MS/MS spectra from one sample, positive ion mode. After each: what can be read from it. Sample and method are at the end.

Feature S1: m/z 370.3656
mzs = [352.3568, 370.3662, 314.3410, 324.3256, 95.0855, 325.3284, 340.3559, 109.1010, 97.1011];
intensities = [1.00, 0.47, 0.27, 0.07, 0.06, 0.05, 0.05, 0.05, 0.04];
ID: Mass differences fit H2O to 352.3568. Candidate ion formulas, none certain: C23H48NO2+ (score 0.90, explains 86%). The first would be C23H47NO2 as [M+H]+. Under C23H48NO2+: fragments: 352.3568 C23H46NO+, 340.3559 C22H46NO+, 324.3256 C21H42NO+, 314.3410 C20H44NO+, 109.1010 C8H13+, 97.1011 C7H13+, 95.0855 C7H11+. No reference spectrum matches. Eluted at 35.8 min.

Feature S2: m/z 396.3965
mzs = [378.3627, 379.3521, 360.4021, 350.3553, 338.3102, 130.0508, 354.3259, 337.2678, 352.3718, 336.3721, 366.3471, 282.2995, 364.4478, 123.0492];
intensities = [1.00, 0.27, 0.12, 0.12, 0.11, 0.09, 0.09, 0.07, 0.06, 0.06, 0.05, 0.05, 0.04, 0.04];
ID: Mass differences fit C2H6O to 350.3553. Low-mass fragments fit 130.0508 C5H8NO3+. Formula: undetermined. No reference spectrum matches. Eluted at 37.7 min.

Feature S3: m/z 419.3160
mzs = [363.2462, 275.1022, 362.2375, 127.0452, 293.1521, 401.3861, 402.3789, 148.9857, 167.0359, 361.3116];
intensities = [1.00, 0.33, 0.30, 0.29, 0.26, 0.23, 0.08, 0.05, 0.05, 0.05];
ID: Ion formula probably C26H43O4+. A better scan would help confirm this. Some main peaks are unassigned, so the spectrum may be mixed. Eluted at 37.2 min.

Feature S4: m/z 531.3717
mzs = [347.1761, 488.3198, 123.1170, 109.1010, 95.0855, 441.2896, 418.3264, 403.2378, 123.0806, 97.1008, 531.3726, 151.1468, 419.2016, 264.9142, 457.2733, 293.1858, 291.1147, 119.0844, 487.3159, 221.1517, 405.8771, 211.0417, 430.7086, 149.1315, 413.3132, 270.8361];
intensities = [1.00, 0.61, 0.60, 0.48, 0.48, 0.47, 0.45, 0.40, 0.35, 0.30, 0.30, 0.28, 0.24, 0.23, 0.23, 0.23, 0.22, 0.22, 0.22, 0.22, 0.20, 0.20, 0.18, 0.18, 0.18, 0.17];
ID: Low-mass fragments fit 123.1170 C9H15+, 123.0806 C8H11O+, 109.1010 C8H13+, 97.1008 C7H13+, 95.0855 C7H11+. Formula: undetermined. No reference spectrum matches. Eluted at 37.6 min.

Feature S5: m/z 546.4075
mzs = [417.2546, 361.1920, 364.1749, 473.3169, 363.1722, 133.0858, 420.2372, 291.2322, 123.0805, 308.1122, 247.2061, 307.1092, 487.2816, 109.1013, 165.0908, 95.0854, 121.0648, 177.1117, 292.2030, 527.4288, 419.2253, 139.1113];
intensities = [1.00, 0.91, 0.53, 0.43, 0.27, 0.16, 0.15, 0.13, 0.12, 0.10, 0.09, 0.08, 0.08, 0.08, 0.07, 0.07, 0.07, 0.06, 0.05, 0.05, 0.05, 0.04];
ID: Low-mass fragments fit 109.1013 C8H13+, 95.0854 C7H11+. Formula: undetermined. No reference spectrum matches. Eluted at 36.9 min.

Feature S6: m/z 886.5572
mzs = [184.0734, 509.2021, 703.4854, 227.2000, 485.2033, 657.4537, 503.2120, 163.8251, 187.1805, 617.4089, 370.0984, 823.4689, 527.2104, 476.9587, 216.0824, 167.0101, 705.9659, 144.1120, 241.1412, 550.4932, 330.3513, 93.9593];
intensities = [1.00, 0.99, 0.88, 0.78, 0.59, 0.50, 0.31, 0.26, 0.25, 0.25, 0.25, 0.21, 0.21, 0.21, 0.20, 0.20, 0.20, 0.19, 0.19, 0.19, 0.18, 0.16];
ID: Tentatively the lipid PC 42:10;O2 (C50H80NO10P, [M+H]+). Estimated probability 0.51. Eluted at 37.5 min.
Peak assignments: 167.0101 C4H8O5P+ | 184.0734 C5H15NO4P+ | 227.2000 C14H27O2+ | 550.4932 C31H69NO4P+ | 617.4089 C40H58O3P+ | 703.4854 C45H68O4P+ loss of C5H13NO6

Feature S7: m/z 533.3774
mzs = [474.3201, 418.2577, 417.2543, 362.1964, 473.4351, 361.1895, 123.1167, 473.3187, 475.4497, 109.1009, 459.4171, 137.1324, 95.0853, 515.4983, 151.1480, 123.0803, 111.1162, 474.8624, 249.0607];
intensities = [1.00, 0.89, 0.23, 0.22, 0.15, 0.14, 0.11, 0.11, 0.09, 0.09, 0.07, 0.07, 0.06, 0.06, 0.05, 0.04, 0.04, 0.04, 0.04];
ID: Low-mass fragments fit 137.1324 C10H17+, 123.1167 C9H15+, 109.1009 C8H13+, 95.0853 C7H11+. Formula: undetermined. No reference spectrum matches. Eluted at 36.9 min.

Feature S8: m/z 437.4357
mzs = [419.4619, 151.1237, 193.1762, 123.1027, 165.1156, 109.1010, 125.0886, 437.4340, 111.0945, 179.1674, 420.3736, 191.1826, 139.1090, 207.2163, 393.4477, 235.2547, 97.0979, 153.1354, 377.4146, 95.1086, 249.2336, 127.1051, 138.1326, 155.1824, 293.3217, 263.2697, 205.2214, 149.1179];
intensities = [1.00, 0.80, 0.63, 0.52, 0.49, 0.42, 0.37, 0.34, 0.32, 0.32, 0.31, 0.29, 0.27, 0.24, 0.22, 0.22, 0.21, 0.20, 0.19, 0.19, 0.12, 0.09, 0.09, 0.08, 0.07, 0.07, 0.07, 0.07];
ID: Composition C29H57O2+; not identified further. A better scan would help confirm this. Some main peaks are unassigned, so the spectrum may be mixed. Eluted at 37.7 min.

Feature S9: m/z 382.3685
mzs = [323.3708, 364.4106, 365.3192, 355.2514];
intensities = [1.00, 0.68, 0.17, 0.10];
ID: Ion formula probably C24H48NO2+. A better scan would help confirm this. Some main peaks are unassigned, so the spectrum may be mixed. Eluted at 37.1 min.

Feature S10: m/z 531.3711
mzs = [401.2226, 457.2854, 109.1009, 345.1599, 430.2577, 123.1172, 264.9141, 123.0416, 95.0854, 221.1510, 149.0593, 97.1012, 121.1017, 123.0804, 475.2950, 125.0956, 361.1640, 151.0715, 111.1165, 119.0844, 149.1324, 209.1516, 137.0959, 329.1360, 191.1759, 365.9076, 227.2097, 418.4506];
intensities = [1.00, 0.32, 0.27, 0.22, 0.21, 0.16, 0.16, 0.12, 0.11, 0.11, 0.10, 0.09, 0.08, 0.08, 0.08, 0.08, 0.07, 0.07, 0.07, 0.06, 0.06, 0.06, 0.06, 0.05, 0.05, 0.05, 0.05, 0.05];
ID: Low-mass fragments fit 149.1324 C11H17+, 123.1172 C9H15+, 121.1017 C9H13+, 111.1165 C8H15+, 109.1009 C8H13+, 97.1012 C7H13+, 95.0854 C7H11+. Formula: undetermined. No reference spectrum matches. Eluted at 36.5 min.

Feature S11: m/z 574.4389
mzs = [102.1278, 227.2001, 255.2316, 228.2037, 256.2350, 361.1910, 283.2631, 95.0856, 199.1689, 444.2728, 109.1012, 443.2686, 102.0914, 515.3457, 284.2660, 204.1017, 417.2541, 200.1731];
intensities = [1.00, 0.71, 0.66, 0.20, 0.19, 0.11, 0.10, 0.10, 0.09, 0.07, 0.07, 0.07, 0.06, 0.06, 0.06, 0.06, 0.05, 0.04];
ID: Low-mass fragments fit 109.1012 C8H13+, 102.1278 C6H16N+, 95.0856 C7H11+. Formula: undetermined. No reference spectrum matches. Eluted at 36.8 min.

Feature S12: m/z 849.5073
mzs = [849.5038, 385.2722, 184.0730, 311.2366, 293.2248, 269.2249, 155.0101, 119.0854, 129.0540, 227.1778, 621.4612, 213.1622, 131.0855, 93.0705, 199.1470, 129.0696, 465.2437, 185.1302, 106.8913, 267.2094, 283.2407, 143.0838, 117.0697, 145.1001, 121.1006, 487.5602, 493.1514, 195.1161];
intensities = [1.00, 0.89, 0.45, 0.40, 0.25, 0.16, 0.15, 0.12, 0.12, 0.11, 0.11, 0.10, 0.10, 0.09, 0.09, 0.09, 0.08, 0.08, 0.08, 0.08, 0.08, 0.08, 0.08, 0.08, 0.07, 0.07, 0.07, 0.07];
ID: Low-mass fragments fit 131.0855 C10H11+, 129.0696 C10H9+, 121.1006 C9H13+, 119.0854 C9H11+, 117.0697 C9H9+, 93.0705 C7H9+. Formula: undetermined. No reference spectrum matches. Eluted at 36.4 min.

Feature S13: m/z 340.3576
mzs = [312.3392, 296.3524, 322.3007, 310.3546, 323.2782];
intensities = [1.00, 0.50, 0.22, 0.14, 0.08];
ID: Ion formula probably C22H46NO+. Estimated probability 0.64. Eluted at 36.0 min.

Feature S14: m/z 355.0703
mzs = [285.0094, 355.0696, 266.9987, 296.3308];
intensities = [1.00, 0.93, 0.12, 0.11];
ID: Reads as siloxane background ion. Estimated probability 0.95. Eluted at 35.9 min.

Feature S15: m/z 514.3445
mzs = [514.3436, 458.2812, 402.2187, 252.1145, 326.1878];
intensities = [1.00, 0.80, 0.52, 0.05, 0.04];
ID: Mass differences fit C4H8 to 458.2812. Candidate ion formulas, none certain: C31H49NO3P+ (score 0.13, explains 100%). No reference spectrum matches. Eluted at 37.5 min.

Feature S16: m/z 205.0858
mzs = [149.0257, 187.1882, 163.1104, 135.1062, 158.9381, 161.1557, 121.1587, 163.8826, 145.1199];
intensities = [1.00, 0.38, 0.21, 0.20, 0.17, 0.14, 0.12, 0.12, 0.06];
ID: Composition C12H13O3+; not identified further. A better scan would help confirm this. Some main peaks are unassigned, so the spectrum may be mixed. Eluted at 35.8 min.

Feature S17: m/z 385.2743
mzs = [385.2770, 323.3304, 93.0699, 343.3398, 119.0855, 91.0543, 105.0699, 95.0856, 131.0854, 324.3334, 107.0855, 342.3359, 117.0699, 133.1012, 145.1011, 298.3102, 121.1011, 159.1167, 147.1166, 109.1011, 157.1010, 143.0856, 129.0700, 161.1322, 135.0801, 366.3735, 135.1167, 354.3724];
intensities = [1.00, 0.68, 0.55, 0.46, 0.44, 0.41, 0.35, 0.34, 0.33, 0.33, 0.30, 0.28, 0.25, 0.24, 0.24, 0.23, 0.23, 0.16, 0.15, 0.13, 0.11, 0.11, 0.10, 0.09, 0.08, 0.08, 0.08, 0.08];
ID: Low-mass fragments fit 161.1322 C12H17+, 159.1167 C12H15+, 157.1010 C12H13+, 147.1166 C11H15+, 145.1011 C11H13+, 143.0856 C11H11+, 135.1167 C10H15+, 133.1012 C10H13+, 131.0854 C10H11+, 129.0700 C10H9+, 121.1011 C9H13+, 119.0855 C9H11+, 117.0699 C9H9+, 109.1011 C8H13+, 107.0855 C8H11+, 105.0699 C8H9+, 95.0856 C7H11+, 93.0699 C7H9+, 91.0543 C7H7+. Commonly read as 91.0543 (benzyl or tropylium), though other structures fit. Formula: undetermined. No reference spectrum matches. Eluted at 35.9 min.

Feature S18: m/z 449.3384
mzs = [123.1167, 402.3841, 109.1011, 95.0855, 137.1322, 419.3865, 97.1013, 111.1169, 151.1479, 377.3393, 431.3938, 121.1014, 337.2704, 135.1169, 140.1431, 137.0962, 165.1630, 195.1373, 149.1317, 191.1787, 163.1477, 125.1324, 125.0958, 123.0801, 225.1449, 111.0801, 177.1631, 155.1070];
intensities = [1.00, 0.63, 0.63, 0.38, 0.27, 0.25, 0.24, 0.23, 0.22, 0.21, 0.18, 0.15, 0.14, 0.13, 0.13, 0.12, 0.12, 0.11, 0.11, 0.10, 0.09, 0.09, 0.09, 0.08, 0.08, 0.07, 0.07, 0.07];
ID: Low-mass fragments fit 165.1630 C12H21+, 163.1477 C12H19+, 155.1070 C9H15O2+, 151.1479 C11H19+, 149.1317 C11H17+, 140.1431 C9H18N+, 137.1322 C10H17+, 135.1169 C10H15+, 125.1324 C9H17+, 123.1167 C9H15+, 121.1014 C9H13+, 111.1169 C8H15+, 109.1011 C8H13+, 97.1013 C7H13+, 95.0855 C7H11+. Formula: undetermined. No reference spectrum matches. Eluted at 36.4 min.

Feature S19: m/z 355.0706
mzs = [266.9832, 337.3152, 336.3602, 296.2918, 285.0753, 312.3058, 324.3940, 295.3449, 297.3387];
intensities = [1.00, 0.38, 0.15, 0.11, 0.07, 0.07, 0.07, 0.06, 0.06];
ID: Reads as siloxane background ion. A better scan would help confirm this. Estimated probability 0.93. Eluted at 37.2 min.

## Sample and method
Organism: Homo sapiens
Instrument: LTQ Orbitrap Velos
Material: primary lung fibroblasts
Time: 36 h
Method: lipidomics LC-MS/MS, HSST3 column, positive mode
Treatment: icMERS-CoV infection
Dataset: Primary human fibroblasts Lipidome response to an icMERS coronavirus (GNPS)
